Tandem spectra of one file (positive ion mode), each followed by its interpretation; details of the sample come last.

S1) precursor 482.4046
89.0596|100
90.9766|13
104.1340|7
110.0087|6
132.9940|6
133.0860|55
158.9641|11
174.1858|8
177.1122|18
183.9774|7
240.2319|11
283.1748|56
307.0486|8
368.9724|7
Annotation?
Ion C25H56NO7+, likely [M+NH4]+ of C25H52O7; structure open. tR 407 s.
Fragment ions: 174.1858 C10H24NO+; 240.2319 C15H30NO+; 283.1748 C12H27O7+
Chance of each structure for C25H52O7 [M+NH4]+: 0.23 CCCCCCCCCCCCCOCCOCCOCCOCCOCCOCCO; 0.09 CCCCCCCCCCCC(C)OCCOCCOCCOCCOCCOCCO (in silico); 0.68 none of these

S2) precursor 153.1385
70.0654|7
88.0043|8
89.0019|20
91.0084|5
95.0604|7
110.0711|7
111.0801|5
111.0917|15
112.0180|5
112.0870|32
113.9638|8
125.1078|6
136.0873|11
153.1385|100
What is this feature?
Composition C9H17N2+; not identified further. This scan alone may not settle the call. tR 406 s.

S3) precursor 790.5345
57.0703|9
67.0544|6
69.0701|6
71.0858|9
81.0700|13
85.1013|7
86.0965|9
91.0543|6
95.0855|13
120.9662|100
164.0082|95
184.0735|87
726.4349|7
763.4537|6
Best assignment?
Ion formula probably C43H78NNaO8P+. Class: Glycerophospholipids. tR 404 s.
Fragment ions: 57.0703 C4H9+; 67.0544 C5H7+; 69.0701 C5H9+; 71.0858 C5H11+; 81.0700 C6H9+; 85.1013 C6H13+; 86.0965 C5H12N+; 91.0543 C7H7+; 95.0855 C7H11+; 164.0082 C2H8NNaO4P+

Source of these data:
Species: Mus sp.
Instrument: Q Exactive
Preparation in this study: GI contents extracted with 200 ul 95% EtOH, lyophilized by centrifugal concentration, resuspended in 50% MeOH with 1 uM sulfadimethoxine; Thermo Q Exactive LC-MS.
Material: small intestine lumen contents
Title: Mice GI lumen contents
MassIVE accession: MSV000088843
